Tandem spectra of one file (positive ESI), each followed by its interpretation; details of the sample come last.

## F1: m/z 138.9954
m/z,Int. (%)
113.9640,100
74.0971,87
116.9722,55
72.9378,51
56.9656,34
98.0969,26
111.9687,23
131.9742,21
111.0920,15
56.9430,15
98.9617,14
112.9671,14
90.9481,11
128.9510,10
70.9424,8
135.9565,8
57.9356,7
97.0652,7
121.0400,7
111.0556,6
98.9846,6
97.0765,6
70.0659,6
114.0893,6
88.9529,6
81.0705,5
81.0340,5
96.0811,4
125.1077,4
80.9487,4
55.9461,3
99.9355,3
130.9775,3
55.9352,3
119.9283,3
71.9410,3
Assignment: Reads as inorganic or metal-containing ion. Confidence 0.80. Retention time: 310 s.

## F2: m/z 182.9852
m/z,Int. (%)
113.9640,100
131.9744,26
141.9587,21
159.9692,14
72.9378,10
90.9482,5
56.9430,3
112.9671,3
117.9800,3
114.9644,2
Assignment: Reads as inorganic or metal-containing ion. Confidence 0.80. Retention time: 310 s.

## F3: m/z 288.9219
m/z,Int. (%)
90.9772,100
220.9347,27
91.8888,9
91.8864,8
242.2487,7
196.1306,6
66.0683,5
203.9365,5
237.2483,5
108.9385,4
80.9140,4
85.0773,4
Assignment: Reads as inorganic or metal-containing ion. Confidence 0.80. Retention time: 312 s.

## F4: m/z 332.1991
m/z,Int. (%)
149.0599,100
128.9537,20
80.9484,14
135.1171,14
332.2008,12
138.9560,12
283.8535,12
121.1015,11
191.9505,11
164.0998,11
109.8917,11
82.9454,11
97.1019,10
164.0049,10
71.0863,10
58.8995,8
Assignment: Fragments with one fitting formula: 135.1171 C10H15+, 121.1015 C9H13+, 97.1019 C7H13+, 71.0863 C5H11+. Retention time: 313 s.

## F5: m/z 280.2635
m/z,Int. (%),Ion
81.0705,100,C6H9+ (C12H25NO lost)
95.0860,94,C7H11+ (C11H23NO lost)
83.0862,60,C6H11+ (C12H23NO lost)
109.1016,59,C8H13+ (C10H21NO lost)
69.0706,54,C5H9+
263.2369,50,C18H31O+ (NH3 lost)
245.2264,47,C18H29+ (H2O + NH3 lost)
67.0549,42,C5H7+
97.1017,39,C7H13+ (C11H21NO lost)
133.1013,38,C10H13+ (C8H21NO lost)
123.1170,36,C9H15+ (C9H19NO lost)
280.2635,35,C18H34NO+ precursor
55.0550,31,C4H7+
121.1015,30,C9H13+ (C9H21NO lost)
57.0707,30,C4H9+
107.0859,24,C8H11+ (C10H23NO lost)
147.1169,22,C11H15+ (C7H19NO lost)
161.1324,22,
119.0857,21,C9H11+ (C9H23NO lost)
93.0704,21,C7H9+ (C11H25NO lost)
135.1169,18,C10H15+ (C8H19NO lost)
175.1482,15,
149.1325,14,C11H17+ (C7H17NO lost)
137.1325,14,C10H17+ (C8H17NO lost)
100.0761,14,C5H10NO+ (C13H24 lost)
71.0862,13,C5H11+
151.1481,12,C11H19+ (C7H15NO lost)
111.0808,12,C7H11O+ (C11H23N lost)
264.2403,11,
128.1071,11,C7H14NO+ (C11H20 lost)
165.1641,11,C12H21+ (C6H13NO lost)
105.0703,11,C8H9+ (C10H25NO lost)
246.2292,11,
114.0917,11,C6H12NO+ (C12H22 lost)
137.0962,10,C9H13O+ (C9H21N lost)
179.1793,10,C13H23+ (C5H11NO lost)
Assignment: A weak lead: FA 18:2 amide, C18H33NO, [M+H]+. Confidence 0.66. Retention time: 314 s.

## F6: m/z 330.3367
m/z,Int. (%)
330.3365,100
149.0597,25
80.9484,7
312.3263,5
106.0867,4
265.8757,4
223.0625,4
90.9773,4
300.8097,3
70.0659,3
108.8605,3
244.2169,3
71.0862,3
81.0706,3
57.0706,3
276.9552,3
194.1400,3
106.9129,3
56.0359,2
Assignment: Ion formula C20H44NO2+; adduct and structure open. Retention time: 314 s.

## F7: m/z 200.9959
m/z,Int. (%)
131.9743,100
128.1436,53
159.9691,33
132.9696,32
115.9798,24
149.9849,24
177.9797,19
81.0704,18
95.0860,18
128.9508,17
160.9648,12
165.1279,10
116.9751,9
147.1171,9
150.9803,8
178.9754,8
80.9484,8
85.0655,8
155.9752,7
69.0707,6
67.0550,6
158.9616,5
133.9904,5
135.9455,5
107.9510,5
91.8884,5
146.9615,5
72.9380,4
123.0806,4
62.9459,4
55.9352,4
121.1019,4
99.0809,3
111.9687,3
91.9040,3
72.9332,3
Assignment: Reads as inorganic or metal-containing ion. Confidence 0.80. Retention time: 317 s.

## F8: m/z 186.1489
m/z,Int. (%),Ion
81.0705,100,C6H9+ (C4H11NO2 lost)
67.0549,46,C5H7+ (C5H13NO2 lost)
85.0654,29,C5H9O+ (C5H11NO lost)
133.1013,29,C10H13+ (2 H2O + NH3 lost)
123.1170,24,C9H15+ (CH5NO2 lost)
119.9754,23,
116.9520,19,
71.0498,18,C4H7O+ (C6H13NO lost)
151.1120,17,C10H15O+ (H2O + NH3 lost)
118.9676,15,
109.1015,13,C8H13+ (C2H7NO2 lost)
117.9598,13,
169.1223,12,C10H17O2+ (NH3 lost)
91.0548,10,C7H7+ (C3H13NO2 lost)
72.0815,8,
55.0550,8,C4H7+ (C6H13NO2 lost)
186.1491,8,C10H20NO2+ precursor
163.9652,7,
84.9604,7,
134.9626,7,
107.0861,6,C8H11+ (C2H9NO2 lost)
116.1075,6,
105.0704,6,C8H9+ (C2H11NO2 lost)
82.0740,6,
83.0863,6,C6H11+ (C4H9NO2 lost)
115.9546,6,
98.0971,5,
70.0660,5,
115.1235,5,
100.9575,4,
76.9337,4,
79.0549,4,
132.9572,4,
163.9403,4,
169.1702,4,
95.0860,4,
Assignment: C10H20NO2+; most likely C10H16O2 as [M+NH4]+. No structure assigned. Confidence 0.78. Retention time: 317 s.

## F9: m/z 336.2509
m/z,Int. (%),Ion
220.1307,100,C11H19NNaO2+ (C7H16O lost)
336.2512,37,C18H35NNaO3+ precursor
80.9485,14,
221.1347,12,
234.1470,12,C12H21NNaO2+ (C6H14O lost)
318.2401,4,C18H33NNaO2+ (H2O lost)
82.9456,4,
81.0192,4,
194.1160,4,
90.9773,4,
264.8621,4,
208.1319,3,
95.9194,3,
193.0454,3,
71.8877,2,
Assignment: C18H35NNaO3+; most likely C18H35NO3 as [M+Na]+. No structure assigned. This scan alone may not settle the call. Confidence 0.77. Retention time: 317 s.

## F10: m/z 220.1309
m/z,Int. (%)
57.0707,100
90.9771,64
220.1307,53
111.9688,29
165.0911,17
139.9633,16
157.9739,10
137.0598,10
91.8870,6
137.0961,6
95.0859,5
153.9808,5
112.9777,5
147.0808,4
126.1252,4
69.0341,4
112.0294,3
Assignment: Reads as inorganic or metal-containing ion. This scan alone may not settle the call. Confidence 0.78. Retention time: 318 s.

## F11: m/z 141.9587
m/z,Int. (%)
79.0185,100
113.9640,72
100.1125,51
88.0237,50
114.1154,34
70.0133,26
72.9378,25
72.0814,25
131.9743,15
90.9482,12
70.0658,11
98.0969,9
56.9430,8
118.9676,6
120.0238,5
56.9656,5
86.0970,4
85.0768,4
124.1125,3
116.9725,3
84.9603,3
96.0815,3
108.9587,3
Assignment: Reads as iron adduct ion (FeC3H4NO2+). This scan alone may not settle the call. Confidence 0.95. Retention time: 318 s.

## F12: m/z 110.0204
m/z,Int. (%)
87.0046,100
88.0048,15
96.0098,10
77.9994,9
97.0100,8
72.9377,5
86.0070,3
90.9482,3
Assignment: Reads as magnesium adduct ion (MgC2H4N3O+). This scan alone may not settle the call. Confidence 0.89. Retention time: 319 s.

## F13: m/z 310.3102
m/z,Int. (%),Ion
310.3103,100,C20H40NO+ precursor
98.9845,43,
69.0706,37,C5H9+
83.0861,37,C6H11+
57.0707,36,C4H9+
97.1017,31,C7H13+
268.2999,24,C18H38N+ (C2H2O lost)
111.1172,20,C8H15+ (C12H25NO lost)
60.0452,18,C2H6NO+
55.0551,18,C4H7+
71.0863,17,C5H11+
90.9772,16,
107.9672,13,
109.1015,10,C8H13+
254.8704,10,
293.2115,9,
96.9221,9,
85.1017,8,C6H13+
158.9639,8,
234.9851,8,
237.9393,7,
277.2156,7,
106.9509,7,
169.0509,7,
197.1205,7,
79.0325,6,
221.9558,6,
120.9995,6,
52.9119,6,
Assignment: Ion formula C20H40NO+; adduct and structure open. This scan alone may not settle the call. Confidence 0.96. Retention time: 321 s.

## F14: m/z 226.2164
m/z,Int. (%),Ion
90.9772,100,
69.0706,54,C5H9+ (C9H19NO lost)
226.2166,41,C14H28NO+ precursor
191.1794,29,C14H23+ (H2O + NH3 lost)
83.0861,25,C6H11+ (C8H17NO lost)
95.0860,25,C7H11+ (C7H17NO lost)
97.1017,23,C7H13+ (C7H15NO lost)
161.9696,21,
209.1900,20,C14H25O+ (NH3 lost)
135.1169,20,
109.1016,19,C8H13+ (C6H15NO lost)
121.1015,18,C9H13+ (C5H15NO lost)
81.0705,18,C6H9+ (C8H19NO lost)
55.0551,17,C4H7+ (C10H21NO lost)
57.0707,15,C4H9+ (C10H19NO lost)
114.9565,14,
100.0761,13,C5H10NO+ (C9H18 lost)
111.1171,13,C8H15+ (C6H13NO lost)
117.9798,13,
111.0809,12,C7H11O+ (C7H17N lost)
163.9651,11,
114.0917,11,C6H12NO+ (C8H16 lost)
107.0858,10,C8H11+ (C6H17NO lost)
115.9644,10,
97.0652,9,C6H9O+ (C8H19N lost)
67.0549,9,C5H7+ (C9H21NO lost)
93.0704,9,C7H9+ (C7H19NO lost)
86.0606,8,C4H8NO+ (C10H20 lost)
162.0075,8,
71.0862,8,C5H11+ (C9H17NO lost)
149.1326,8,C11H17+ (C3H11NO lost)
123.1170,7,C9H15+ (C5H13NO lost)
158.9642,7,
184.2058,6,C12H26N+ (C2H2O lost)
84.9603,6,
85.1017,6,C6H13+ (C8H15NO lost)
Assignment: Ion formula C14H28NO+; adduct and structure open. Confidence 0.99. Retention time: 322 s.

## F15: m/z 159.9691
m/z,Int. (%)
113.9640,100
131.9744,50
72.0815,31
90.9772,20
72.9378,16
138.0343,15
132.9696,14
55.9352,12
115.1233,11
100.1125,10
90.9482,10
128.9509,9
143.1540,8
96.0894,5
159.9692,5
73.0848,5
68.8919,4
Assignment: Reads as inorganic or metal-containing ion. Confidence 0.80. Retention time: 322 s.

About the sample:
MS platform: Q Exactive
Study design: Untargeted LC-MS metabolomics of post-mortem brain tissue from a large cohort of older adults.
Run type: blank
Data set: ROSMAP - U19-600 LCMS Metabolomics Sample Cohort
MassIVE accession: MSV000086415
